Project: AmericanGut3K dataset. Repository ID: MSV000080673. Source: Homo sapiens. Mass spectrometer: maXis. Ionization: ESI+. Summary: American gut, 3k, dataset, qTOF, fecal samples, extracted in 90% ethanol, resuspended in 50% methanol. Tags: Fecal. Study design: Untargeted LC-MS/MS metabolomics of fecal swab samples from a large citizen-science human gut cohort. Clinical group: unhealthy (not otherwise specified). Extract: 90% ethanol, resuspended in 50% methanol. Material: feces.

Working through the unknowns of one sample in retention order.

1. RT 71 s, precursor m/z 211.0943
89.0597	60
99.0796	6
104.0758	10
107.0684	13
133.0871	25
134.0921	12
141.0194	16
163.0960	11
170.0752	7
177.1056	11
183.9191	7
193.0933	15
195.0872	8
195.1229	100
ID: Precursor loses H2S to 177.1056. Small ions: 89.0597 C4H9O2+. Often a marker: 89.0597 (polyethylene glycol unit); isomers are possible.

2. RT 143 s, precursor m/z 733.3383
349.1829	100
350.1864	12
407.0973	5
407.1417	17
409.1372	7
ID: Unknown.

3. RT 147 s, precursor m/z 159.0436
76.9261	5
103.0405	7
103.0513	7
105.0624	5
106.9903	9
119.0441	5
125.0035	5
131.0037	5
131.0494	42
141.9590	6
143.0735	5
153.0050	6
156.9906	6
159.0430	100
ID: Ion formula probably C10H7O2+.

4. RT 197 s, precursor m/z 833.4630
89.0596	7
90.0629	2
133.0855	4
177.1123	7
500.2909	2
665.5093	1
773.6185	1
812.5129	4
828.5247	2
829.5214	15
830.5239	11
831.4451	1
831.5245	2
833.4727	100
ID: Small ions: 89.0596 C4H9O2+. Often a marker: 89.0596 (polyethylene glycol unit); isomers are possible.

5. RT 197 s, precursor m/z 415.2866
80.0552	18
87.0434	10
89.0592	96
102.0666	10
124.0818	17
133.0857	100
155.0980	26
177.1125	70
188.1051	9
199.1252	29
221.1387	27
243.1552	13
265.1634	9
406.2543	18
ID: Small ions: 89.0592 C4H9O2+, 87.0434 C4H7O2+. Often a marker: 89.0592 (polyethylene glycol unit); isomers are possible.

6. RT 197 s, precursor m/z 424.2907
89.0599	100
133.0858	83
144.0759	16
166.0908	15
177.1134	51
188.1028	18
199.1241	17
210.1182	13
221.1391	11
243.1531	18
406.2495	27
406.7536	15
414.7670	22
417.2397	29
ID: Candidate ion formulas, none certain: C20H42NO8+, score 0.17. Small ions: 144.0759 C5H10N3O2+, 89.0599 C4H9O2+. Often a marker: 89.0599 (polyethylene glycol unit); isomers are possible.

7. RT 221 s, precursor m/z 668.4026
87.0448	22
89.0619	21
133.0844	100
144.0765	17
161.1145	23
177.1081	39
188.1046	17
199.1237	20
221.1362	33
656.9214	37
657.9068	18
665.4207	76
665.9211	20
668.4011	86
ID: Small ions: 87.0448 C4H7O2+.

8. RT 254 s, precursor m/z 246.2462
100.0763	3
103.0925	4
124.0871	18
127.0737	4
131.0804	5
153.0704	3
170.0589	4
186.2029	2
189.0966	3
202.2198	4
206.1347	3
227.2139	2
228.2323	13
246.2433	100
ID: Unassigned.

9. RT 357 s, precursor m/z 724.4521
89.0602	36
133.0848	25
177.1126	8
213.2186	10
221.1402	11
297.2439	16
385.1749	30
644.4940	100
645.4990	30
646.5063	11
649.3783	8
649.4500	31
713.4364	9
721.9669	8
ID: Precursor loses SO3 to 644.4940. Small ions: 89.0602 C4H9O2+. Often a marker: 89.0602 (polyethylene glycol unit); isomers are possible.

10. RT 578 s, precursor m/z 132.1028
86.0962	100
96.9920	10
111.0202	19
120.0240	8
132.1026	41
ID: Tentatively Leucine, CC(C)CC(N)C(=O)O or a related isomer (C6H13NO2, [M+H]+). Class: Carboxylic acids and derivatives. A better scan would help confirm this.
Ranked candidates for C6H13NO2 [M+H]+: Leucine, CC(C)CC(N)C(=O)O, p=0.60 | Isoleucine, CCC(C)C(N)C(=O)O, p=0.04 | not listed, p=0.36
Peak formulas, by exact mass: 86.0962 C5H12N+ loss of CH2O2 | 132.1026 precursor

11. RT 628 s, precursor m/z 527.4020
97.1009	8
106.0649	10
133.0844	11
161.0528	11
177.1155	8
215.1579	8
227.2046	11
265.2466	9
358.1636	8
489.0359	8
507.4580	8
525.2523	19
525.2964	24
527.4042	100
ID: Small ions: 106.0649 C7H8N+, 97.1009 C7H13+.
